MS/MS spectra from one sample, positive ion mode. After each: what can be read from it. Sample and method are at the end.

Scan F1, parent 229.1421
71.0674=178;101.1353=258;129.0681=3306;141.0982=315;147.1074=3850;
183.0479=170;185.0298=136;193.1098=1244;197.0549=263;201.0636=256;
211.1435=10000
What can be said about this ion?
Tentative composition C12H21O4+. A better scan would help confirm this. Some main peaks are unassigned, so the spectrum may be mixed. Elutes at 7 s.

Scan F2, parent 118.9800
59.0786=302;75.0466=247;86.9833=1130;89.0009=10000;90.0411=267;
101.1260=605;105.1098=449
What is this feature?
Likely inorganic or metal-containing ion. A better scan would help confirm this. Elutes at 11 s.

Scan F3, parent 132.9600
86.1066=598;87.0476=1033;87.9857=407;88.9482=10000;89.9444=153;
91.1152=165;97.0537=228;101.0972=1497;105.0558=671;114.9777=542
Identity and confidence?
Likely inorganic or metal-containing ion. A better scan would help confirm this. Elutes at 21 s.

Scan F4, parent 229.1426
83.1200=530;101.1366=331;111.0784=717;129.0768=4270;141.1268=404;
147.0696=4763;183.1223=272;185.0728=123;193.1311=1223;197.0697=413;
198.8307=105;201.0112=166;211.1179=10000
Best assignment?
Ion formula C12H21O4+; adduct and structure open. A better scan would help confirm this. Some main peaks are unassigned, so the spectrum may be mixed. Elutes at 50 s.

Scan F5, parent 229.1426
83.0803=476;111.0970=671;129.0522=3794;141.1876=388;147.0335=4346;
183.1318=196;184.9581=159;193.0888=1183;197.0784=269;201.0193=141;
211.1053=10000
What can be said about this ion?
Tentative composition C12H21O4+. A better scan would help confirm this. Some main peaks are unassigned, so the spectrum may be mixed. Elutes at 73 s.

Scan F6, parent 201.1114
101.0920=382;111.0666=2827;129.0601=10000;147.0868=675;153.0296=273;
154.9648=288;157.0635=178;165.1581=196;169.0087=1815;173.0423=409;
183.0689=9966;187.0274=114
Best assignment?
Tentative composition C10H17O4+. A better scan would help confirm this. Some main peaks are unassigned, so the spectrum may be mixed. Elutes at 74 s.

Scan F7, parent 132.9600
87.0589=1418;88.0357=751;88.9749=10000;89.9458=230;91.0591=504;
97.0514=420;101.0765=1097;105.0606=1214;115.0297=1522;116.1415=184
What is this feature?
Likely inorganic or metal-containing ion. A better scan would help confirm this. Elutes at 83 s.

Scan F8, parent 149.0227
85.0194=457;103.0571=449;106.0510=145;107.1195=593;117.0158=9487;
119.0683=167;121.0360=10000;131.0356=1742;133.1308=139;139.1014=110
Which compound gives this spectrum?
Tentative composition C8H5O3+. A better scan would help confirm this. Some main peaks are unassigned, so the spectrum may be mixed. Elutes at 85 s.

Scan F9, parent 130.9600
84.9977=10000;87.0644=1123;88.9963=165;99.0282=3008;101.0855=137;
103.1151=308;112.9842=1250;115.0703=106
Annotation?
Likely inorganic or metal-containing ion. A better scan would help confirm this. Elutes at 86 s.

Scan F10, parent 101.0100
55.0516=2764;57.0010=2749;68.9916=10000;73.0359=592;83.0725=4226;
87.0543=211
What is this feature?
Likely inorganic or metal-containing ion. A better scan would help confirm this. Elutes at 86 s.

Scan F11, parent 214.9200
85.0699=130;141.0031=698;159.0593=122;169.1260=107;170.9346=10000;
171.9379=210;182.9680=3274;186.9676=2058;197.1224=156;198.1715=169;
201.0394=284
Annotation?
Likely inorganic or metal-containing ion. Elutes at 93 s.

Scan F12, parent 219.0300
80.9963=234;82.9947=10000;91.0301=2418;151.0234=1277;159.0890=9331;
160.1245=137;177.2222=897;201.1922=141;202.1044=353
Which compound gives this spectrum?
Likely inorganic or metal-containing ion. A better scan would help confirm this. Elutes at 106 s.

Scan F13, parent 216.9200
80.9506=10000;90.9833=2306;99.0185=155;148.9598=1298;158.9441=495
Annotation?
Likely inorganic or metal-containing ion. A better scan would help confirm this. Elutes at 109 s.

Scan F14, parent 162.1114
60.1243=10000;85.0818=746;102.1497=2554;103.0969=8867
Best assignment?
Tentative composition C7H16NO3+. A better scan would help confirm this. Some main peaks are unassigned, so the spectrum may be mixed. Elutes at 111 s.

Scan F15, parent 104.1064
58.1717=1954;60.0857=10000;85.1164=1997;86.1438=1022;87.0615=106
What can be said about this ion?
Tentative composition C5H14NO+. A better scan would help confirm this. Some main peaks are unassigned, so the spectrum may be mixed. Elutes at 111 s.

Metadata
Species: Homo sapiens
Mass spectrometer: LTQ Orbitrap Velos (Thermo Scientific)
Material: maternal plasma
Data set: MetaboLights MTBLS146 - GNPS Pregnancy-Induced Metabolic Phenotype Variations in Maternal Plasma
